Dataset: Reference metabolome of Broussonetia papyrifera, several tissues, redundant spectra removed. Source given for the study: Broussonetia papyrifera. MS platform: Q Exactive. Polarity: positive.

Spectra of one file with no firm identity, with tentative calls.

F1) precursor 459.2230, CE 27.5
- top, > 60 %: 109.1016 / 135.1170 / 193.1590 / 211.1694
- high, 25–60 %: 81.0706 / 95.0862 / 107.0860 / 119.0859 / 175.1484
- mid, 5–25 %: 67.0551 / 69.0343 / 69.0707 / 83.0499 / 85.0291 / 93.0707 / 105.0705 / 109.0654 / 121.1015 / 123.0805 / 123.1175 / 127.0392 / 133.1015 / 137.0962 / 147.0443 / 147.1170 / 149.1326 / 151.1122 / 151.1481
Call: [M+H]+ of C22H34O10; a weak lead is CC1=CC(=O)CC(C)(C)C1CCC(C)OC1OC(COC(=O)CC(=O)O)C(O)C(O)C1O or something close to it. Likely class: Fatty Acyls. Confidence 0.67.
Candidates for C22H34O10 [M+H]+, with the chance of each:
0.67 CC1=CC(=O)CC(C)(C)C1CCC(C)OC1OC(COC(=O)CC(=O)O)C(O)C(O)C1O
0.33 something else
Peak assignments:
211.1694 C13H23O2+
193.1590 C13H21O+
175.1484 C13H19+
151.1481 C11H19+
151.1122 C10H15O+
149.1326 C11H17+
147.1170 C11H15+
147.0443 C9H7O2+
137.0962 C9H13O+
135.1170 C10H15+
133.1015 C10H13+
127.0392 C6H7O3+
123.1175 C9H15+
123.0805 C8H11O+
121.1015 C9H13+
119.0859 C9H11+
109.1016 C8H13+
109.0654 C7H9O+
107.0860 C8H11+
105.0705 C8H9+
95.0862 C7H11+
93.0707 C7H9+
85.0291 C4H5O2+
83.0499 C5H7O+
81.0706 C6H9+
69.0707 C5H9+
69.0343 C4H5O+
67.0551 C5H7+

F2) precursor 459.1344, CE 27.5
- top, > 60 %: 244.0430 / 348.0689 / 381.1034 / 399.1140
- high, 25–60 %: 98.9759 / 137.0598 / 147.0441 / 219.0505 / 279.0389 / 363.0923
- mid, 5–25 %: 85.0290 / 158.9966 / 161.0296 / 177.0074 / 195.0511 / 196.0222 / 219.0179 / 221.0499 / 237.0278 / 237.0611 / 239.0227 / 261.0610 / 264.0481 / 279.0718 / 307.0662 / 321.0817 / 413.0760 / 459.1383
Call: Precursor loses C2H4O2 to 399.1140, C6H12O6 to 279.0718. Low-mass fragments fit 85.0290 C4H5O2+. No confident formula. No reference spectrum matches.

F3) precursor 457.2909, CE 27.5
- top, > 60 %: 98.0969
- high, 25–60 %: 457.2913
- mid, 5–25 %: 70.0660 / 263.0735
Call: Low-mass fragments fit 98.0969 C6H12N+. Ranked ion formulas (unconfirmed): C23H41N2O7+, score 0.31. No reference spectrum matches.

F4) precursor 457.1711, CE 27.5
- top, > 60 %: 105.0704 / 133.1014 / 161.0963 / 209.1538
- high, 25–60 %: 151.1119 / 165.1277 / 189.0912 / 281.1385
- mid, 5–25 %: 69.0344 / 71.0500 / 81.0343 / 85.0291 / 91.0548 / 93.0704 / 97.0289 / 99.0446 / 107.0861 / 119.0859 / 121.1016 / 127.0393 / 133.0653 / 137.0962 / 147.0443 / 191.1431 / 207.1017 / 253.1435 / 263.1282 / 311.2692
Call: Precursor loses C12H20O10 to 133.0653. Ranked ion formulas (unconfirmed): C21H29O11+, score 0.87. Top candidate: [M+H]+ of C21H28O11. Under C21H29O11+: fragments: 281.1385 C15H21O5+, 263.1282 C15H19O4+, 253.1435 C14H21O4+, 209.1538 C13H21O2+, 207.1017 C12H15O3+, 191.1431 C13H19O+, 189.0912 C12H13O2+, 165.1277 C11H17O+, 161.0963 C11H13O+, 151.1119 C10H15O+, 147.0443 C9H7O2+, 137.0962 C9H13O+, 133.1014 C10H13+, 133.0653 C9H9O+, 127.0393 C6H7O3+, 121.1016 C9H13+, 119.0859 C9H11+, 107.0861 C8H11+, 105.0704 C8H9+, 99.0446 C5H7O2+, 97.0289 C5H5O2+, 93.0704 C7H9+, 91.0548 C7H7+, 85.0291 C4H5O2+, 81.0343 C5H5O+, 71.0500 C4H7O+, 69.0344 C4H5O+. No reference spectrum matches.

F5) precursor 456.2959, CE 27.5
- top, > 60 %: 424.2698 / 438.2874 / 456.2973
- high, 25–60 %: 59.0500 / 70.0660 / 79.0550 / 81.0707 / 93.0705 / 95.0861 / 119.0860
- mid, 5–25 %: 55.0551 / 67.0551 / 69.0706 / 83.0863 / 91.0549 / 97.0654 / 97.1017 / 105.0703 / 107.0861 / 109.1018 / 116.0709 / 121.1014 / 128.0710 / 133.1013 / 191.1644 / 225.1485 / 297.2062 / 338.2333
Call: Tentative composition C24H42NO7+. Confidence 0.88.
Peak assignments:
456.2973 C24H42NO7+ precursor
438.2874 C24H40NO6+
424.2698 C23H38NO6+
338.2333 C19H32NO4+
297.2062 C17H29O4+
225.1485 C13H21O3+
191.1644 C10H23O3+
133.1013 C10H13+
128.0710 C6H10NO2+
121.1014 C9H13+
119.0860 C9H11+
116.0709 C5H10NO2+
109.1018 C8H13+
107.0861 C8H11+
105.0703 C8H9+
97.1017 C7H13+
97.0654 C6H9O+
95.0861 C7H11+
93.0705 C7H9+
91.0549 C7H7+
83.0863 C6H11+
81.0707 C6H9+
79.0550 C6H7+
70.0660 C4H8N+
69.0706 C5H9+
67.0551 C5H7+
59.0500 C3H7O+
55.0551 C4H7+

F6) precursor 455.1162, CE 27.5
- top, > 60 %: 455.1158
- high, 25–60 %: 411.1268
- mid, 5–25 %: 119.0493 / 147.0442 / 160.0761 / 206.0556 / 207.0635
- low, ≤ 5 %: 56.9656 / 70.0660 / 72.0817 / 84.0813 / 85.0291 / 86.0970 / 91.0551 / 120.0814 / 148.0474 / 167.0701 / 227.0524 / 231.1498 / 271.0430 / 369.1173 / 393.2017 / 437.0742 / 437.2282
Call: Precursor loses CO2 to 411.1268, C3H2O3 to 369.1173. Low-mass fragments fit 86.0970 C5H12N+, 85.0291 C4H5O2+. No confident formula. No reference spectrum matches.

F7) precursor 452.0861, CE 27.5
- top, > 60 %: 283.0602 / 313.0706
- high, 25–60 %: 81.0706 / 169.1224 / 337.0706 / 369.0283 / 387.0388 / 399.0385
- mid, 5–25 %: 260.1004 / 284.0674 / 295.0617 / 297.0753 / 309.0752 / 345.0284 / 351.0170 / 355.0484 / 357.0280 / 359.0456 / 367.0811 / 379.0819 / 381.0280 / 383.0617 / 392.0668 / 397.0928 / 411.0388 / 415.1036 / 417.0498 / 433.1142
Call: Precursor loses H2O + NH3 to 417.0498, C2H4O2 to 392.0668. Low-mass fragments fit 169.1224 C10H17O2+, 81.0706 C6H9+. No confident formula. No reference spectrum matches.

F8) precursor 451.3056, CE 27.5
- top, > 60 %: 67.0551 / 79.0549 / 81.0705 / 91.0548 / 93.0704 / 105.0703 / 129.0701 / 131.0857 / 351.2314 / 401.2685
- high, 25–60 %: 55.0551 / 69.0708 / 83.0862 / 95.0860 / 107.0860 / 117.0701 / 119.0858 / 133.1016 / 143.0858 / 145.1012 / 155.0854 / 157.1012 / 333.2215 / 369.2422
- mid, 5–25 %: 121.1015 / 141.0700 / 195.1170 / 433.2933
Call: C26H43O6+; most likely C26H42O6 as [M+H]+. No structure assigned. Confidence 0.78.
Peak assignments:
333.2215 C24H29O+
195.1170 C15H15+
157.1012 C12H13+
155.0854 C12H11+
145.1012 C11H13+
143.0858 C11H11+
141.0700 C11H9+
133.1016 C10H13+
131.0857 C10H11+
129.0701 C10H9+
121.1015 C9H13+
119.0858 C9H11+
117.0701 C9H9+
107.0860 C8H11+
105.0703 C8H9+
95.0860 C7H11+
93.0704 C7H9+
91.0548 C7H7+
83.0862 C6H11+
81.0705 C6H9+
79.0549 C6H7+
69.0708 C5H9+
67.0551 C5H7+
55.0551 C4H7+
